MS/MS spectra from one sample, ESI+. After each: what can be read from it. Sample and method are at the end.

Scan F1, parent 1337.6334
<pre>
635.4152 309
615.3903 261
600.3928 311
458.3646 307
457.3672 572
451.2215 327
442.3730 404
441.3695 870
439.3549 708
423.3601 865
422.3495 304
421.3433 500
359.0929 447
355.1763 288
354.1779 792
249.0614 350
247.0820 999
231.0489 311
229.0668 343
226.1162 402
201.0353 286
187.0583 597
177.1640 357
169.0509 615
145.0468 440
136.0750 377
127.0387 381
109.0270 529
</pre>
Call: No confident formula. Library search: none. Elutes at 331 s.

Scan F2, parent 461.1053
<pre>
459.2769 69
395.6974 49
376.1658 45
375.1745 48
371.1838 49
341.0654 84 [C18H13O7+]
300.0564 103
299.0542 999 [C16H11O6+]
289.1048 51 [C16H17O5+]
269.0448 67 [C15H9O5+]
251.0321 45
250.1342 45
241.1574 102
204.8343 54
204.0973 84
193.1039 45
188.0704 75
183.1385 47
182.0762 45
181.0491 51 [C9H9O4+]
177.0493 58
168.0851 45
152.0553 44
151.0405 45
146.0918 46
123.0117 45
119.0488 62 [C8H7O+]
52.9577 44
</pre>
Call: Ion formula probably C22H21O11+. Elutes at 314 s.

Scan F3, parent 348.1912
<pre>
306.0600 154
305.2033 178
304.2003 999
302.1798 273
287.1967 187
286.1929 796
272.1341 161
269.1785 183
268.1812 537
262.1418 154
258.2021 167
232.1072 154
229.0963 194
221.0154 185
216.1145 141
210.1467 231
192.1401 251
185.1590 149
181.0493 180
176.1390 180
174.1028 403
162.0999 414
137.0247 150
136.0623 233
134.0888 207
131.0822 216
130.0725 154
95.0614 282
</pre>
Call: Ion formula probably C18H26N3O4+. Elutes at 265 s.

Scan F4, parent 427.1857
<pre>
376.1776 55
365.2075 48
364.2193 61
295.1003 64
271.1053 51 [C15H15N2O3+]
269.1213 52
269.0811 999 [C16H13O4+]
267.1013 51 [C17H15O3+]
266.1580 48
265.1542 67 [C14H21N2O3+]
251.1399 104 [C13H19N2O3+]
241.0910 62
234.1075 82
213.0923 51
188.0766 130
185.0911 63 [C8H13N2O3+]
178.0534 75
177.0540 748 [C10H9O3+]
173.1622 46
163.0383 377 [C9H7O3+]
162.0078 48
161.1376 46
149.0590 57 [C9H9O2+]
145.0293 140
144.0847 53
133.0606 57 [C4H9N2O3+]
117.0308 78
90.0415 46
</pre>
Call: Ion C23H27N2O6+, likely [M+H]+ of C23H26N2O6; structure open. Elutes at 281 s.
Candidates for C23H26N2O6 [M+H]+, with the chance of each: COc1cc(C=CC(=O)NCCCNC(=O)C=Cc2ccc(O)c(OC)c2)ccc1O, p=8%; COc1cc(C=CC(=O)NCCCCNC(=O)C=Cc2ccc(O)c(O)c2)ccc1O (in silico), p=6%; COc1ccc(C=CC(=O)NCCCCNC(=O)C=Cc2ccc(O)c(O)c2)cc1O (in silico), p=4%; COc1ccc(C=CC(=O)NCCCNC(=O)C=Cc2ccc(OC)c(O)c2)cc1O, p=4%; other, p=78%

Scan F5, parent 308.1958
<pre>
291.1700 115 [C16H23N2O3+ (NH3 lost)]
253.0480 91
223.1391 121
221.1021 129 [C12H15NO3+•]
221.0752 101
220.0953 898 [C12H14NO3+ (C4H12N2 lost)]
218.0828 149
217.1423 92
216.1185 120
215.9591 88
197.0482 90
181.0467 128 [C7H7N3O3+•]
169.0856 88 [C9H13O3+]
164.1044 94
163.0395 999 [C9H7O3+]
162.0736 92
162.0228 94
159.0897 111
156.1442 94
156.1005 91 [C8H14NO2+]
149.1090 112
147.0446 166 [C9H7O2+]
145.0289 190 [C9H5O2+]
144.0099 127
137.0604 121 [C8H9O2+]
136.0471 86
123.0921 95 [C7H11N2+]
119.0473 132 [C6H5N3+•]
</pre>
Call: Ion formula probably C16H26N3O3+. Possibly formed in the source. Elutes at 217 s.

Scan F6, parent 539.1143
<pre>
539.1122 207 [C25H24NaO12+ (precursor)]
521.1054 56 [C25H22NaO11+ (H2O lost)]
518.2547 73
497.1308 59
496.1258 185
495.1235 609 [C24H24NaO10+ (CO2 lost)]
471.3023 65
454.1269 116 [C24H22O9+•]
453.1117 174 [C22H22NaO9+ (C3H2O3 lost)]
409.2002 65
397.7314 53
393.0617 64 [C21H13O8+]
379.2487 54
373.0885 57
368.0408 71
325.0413 76 [C10H13O12+]
309.0793 78
307.0636 64
292.0634 205
291.0612 999 [C16H12NaO4+]
269.0808 320 [C16H13O4+]
229.0733 54
185.0934 88 [C11H14NaO+]
184.0656 62
181.0506 107
146.0591 87
122.0724 63
99.0474 65
</pre>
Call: Ion C25H24NaO12+, likely [M+Na]+ of C25H24O12; structure open. Elutes at 311 s.
Candidates for C25H24O12 [M+Na]+, with the chance of each: Cc1ccc(-c2coc3cc(OC4OC(COC(=O)CC(=O)O)C(O)C(O)C4O)cc(O)c3c2=O)cc1, p=15%; 6'-Malonyl Ononin, COc1ccc(-c2coc3cc(OC4OC(COC(=O)CC(=O)O)C(O)C(O)C4O)ccc3c2=O)cc1, p=14%; other, p=71%

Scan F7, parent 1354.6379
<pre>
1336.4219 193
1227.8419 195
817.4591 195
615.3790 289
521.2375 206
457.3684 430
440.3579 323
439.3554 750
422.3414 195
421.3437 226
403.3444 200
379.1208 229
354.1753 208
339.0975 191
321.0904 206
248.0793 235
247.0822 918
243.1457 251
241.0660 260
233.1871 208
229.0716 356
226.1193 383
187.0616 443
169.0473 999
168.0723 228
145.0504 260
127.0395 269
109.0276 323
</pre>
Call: Ion formula probably C63H101O31+. The selected precursor is its M+1 isotope peak. Elutes at 330 s.

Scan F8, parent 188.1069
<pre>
188.1062 46 [C12H14NO+ (precursor)]
174.0872 62
173.0846 235
146.0914 204
145.0881 999 [C10H11N+•]
144.0804 261 [C10H10N+ (C2H4O lost)]
130.0647 64 [C9H8N+ (C3H6O lost)]
</pre>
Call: Ion C12H14NO+, likely [M+H]+ of C12H13NO; structure open. A better scan would help confirm this. Elutes at 302 s.

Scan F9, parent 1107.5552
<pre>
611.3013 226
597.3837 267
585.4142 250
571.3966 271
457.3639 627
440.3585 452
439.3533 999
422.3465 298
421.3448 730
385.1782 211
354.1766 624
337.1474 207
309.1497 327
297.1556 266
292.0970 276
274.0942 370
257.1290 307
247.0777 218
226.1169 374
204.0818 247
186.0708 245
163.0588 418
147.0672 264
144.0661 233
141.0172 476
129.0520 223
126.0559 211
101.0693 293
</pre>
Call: Composition C53H87O24+; not identified further. A better scan would help confirm this. Elutes at 317 s.

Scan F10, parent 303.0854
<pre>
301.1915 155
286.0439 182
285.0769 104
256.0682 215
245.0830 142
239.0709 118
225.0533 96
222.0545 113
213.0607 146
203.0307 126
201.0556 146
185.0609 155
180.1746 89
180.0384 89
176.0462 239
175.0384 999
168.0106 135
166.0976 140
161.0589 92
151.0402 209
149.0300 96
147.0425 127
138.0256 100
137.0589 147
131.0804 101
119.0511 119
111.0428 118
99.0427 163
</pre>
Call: Composition C16H15O6+; not identified further. Elutes at 289 s.

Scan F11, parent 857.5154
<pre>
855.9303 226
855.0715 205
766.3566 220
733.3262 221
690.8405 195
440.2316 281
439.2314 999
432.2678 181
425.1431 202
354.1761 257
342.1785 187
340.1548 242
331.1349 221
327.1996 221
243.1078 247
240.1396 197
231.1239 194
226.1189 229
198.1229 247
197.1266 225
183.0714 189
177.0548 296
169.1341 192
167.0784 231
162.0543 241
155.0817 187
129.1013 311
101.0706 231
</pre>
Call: Low-mass fragments fit 169.1341 C9H17N2O+, 101.0706 C4H9N2O+. No confident formula. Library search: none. Elutes at 293 s.

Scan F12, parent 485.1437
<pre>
485.1407 124 [C25H25O10+ (precursor)]
483.2574 47
483.0939 85
476.1842 46
466.3319 42
450.2256 43
437.0883 42 [C23H17O9+ (C2H8O lost)]
383.9064 46
323.0908 43 [C19H15O5+]
283.0598 91 [C16H11O5+]
269.0843 51 [C9H17O9+]
256.0695 198
255.1176 45 [C20H15+]
255.0647 999 [C15H11O4+]
239.0737 57 [C8H15O8+]
227.0780 61
219.0177 42
218.1558 63
206.0955 42
201.0666 41
199.0737 50 [C13H11O2+]
190.0464 41
181.0661 71
166.0852 42
157.0684 43
153.0686 42 [C12H9+]
152.1489 41
128.0714 41
</pre>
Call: Ion C25H25O10+, likely [M+H]+ of C25H24O10; structure open. Elutes at 309 s.
Candidates for C25H24O10 [M+H]+, with the chance of each: CC=CC(=O)OCC1OC(Oc2ccc3c(=O)c(-c4ccc(O)cc4)coc3c2)C(O)C(O)C1O (in silico), p=13%; other, p=87%

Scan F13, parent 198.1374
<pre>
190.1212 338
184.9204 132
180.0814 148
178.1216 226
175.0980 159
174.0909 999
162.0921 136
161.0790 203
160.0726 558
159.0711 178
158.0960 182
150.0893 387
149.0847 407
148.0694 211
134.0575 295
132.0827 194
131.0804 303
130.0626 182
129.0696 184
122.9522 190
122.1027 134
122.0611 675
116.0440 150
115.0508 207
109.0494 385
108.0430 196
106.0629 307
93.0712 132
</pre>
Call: No confident formula. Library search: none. Elutes at 314 s.

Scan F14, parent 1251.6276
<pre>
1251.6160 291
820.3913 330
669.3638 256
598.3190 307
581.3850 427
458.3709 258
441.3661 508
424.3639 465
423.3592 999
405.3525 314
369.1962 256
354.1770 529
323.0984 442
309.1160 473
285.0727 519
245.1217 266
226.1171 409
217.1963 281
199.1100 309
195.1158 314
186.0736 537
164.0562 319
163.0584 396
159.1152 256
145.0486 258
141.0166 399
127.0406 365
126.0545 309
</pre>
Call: Ion formula probably C60H99O27+. Elutes at 323 s.

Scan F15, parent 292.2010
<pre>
292.1979 56 [C16H26N3O2+ (precursor)]
276.1736 44
275.1794 63
271.0709 30
256.0738 39
255.0639 60
217.0896 54
216.1391 30
205.1033 88
204.1010 667 [C12H14NO2+ (C4H12N2 lost)]
203.1201 49
203.0237 31
201.0722 32
201.0125 42
189.0970 35
177.0596 44
173.0493 35
163.0377 30
153.0139 54
148.0465 98
147.0429 999 [C9H7O2+]
145.0623 47
136.0587 58
120.0551 40
119.0486 112 [C8H7O+]
98.9739 54
</pre>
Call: Ion C16H26N3O2+, likely [M+H]+ of C16H25N3O2; structure open. Elutes at 236 s.
Candidates for C16H25N3O2 [M+H]+, with the chance of each: p-Coumaroyl spermidine, NCCCNCCCCNC(=O)C=Cc1ccc(O)cc1, p=18%; NCCCCNCCCNC(=O)C=Cc1ccc(O)cc1 (in silico), p=10%; NCCCCNCCCNC(=O)C=Cc1cccc(O)c1 (in silico), p=4%; other, p=68%

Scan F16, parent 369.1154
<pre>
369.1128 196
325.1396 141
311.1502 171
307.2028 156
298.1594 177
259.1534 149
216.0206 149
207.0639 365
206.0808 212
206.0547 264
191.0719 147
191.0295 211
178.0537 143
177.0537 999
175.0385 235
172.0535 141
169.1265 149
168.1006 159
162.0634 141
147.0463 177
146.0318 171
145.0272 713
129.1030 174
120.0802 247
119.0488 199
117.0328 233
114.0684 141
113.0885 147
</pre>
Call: Mass differences fit C6H10O5 to 207.0639. Low-mass fragments fit 129.1030 C6H13N2O+, 120.0802 C8H10N+. No confident formula. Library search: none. Elutes at 190 s.

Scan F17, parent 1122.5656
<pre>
630.2965 265 [C26H48NO16+]
612.2838 245
458.3667 267
457.3661 999 [C30H49O3+]
455.3518 668 [C30H47O3+]
440.3616 236 [C30H48O2+•]
439.3550 662 [C30H47O2+]
438.3427 310 [C22H48NO7+]
437.3393 434 [C30H45O2+]
425.3472 230
421.3470 508 [C30H45O+]
396.1887 238
370.2042 269 [C15H32NO9+]
354.1766 426 [C14H28NO9+]
334.1182 234 [C21H18O4+•]
314.1565 249
274.0914 479 [C11H16NO7+]
257.1241 298
243.1434 415
240.1055 249 [C8H18NO7+]
227.1251 278
226.1208 641 [C15H16NO+]
207.0657 471 [C11H11O4+]
204.0873 413 [C8H14NO5+]
198.1218 292
159.0281 288 [C6H7O5+]
141.0189 308 [C6H5O4+]
107.0856 240 [C8H11+]
</pre>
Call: Ion formula probably C53H88NO24+. Elutes at 299 s.

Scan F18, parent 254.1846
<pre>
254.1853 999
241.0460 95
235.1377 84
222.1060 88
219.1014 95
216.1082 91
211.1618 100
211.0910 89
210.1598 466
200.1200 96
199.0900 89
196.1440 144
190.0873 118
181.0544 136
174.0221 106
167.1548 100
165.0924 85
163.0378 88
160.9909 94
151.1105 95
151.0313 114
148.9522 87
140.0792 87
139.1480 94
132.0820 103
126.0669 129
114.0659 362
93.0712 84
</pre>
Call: Low-mass fragments fit 139.1480 C10H19+. No confident formula. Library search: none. Elutes at 257 s.

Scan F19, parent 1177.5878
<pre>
1064.5381 303
756.0714 262
723.3609 292
579.2860 240
482.2394 229
415.3198 240
354.1800 999 [C20H24N3O3+]
293.1214 236
292.1037 388
275.1342 246
274.0907 500
272.2080 233 [C12H26N5O2+]
271.2073 425
269.0771 236
243.1404 273
226.1209 469 [C15H16NO+]
225.0910 314 [C15H13O2+]
217.1331 255 [C13H17N2O+]
212.1042 329
204.0844 253
203.0821 325 [C11H11N2O2+]
201.1606 246 [C10H21N2O2+]
198.1211 251 [C7H14N6O+•]
186.0758 345
177.0553 421 [C10H9O3+]
147.0622 539
146.0546 257 [C4H8N3O3+]
115.0863 266 [C5H11N2O+]
</pre>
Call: Ion formula probably C66H81N8O12+. This ion alone may not settle the call. Elutes at 318 s.

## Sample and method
Study organism: Mus musculus
Acquired on: maXis
Preparation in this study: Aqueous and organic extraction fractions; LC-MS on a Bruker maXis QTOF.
This injection: extract: aqueous; material: chow diet
Project: Mouse dataset
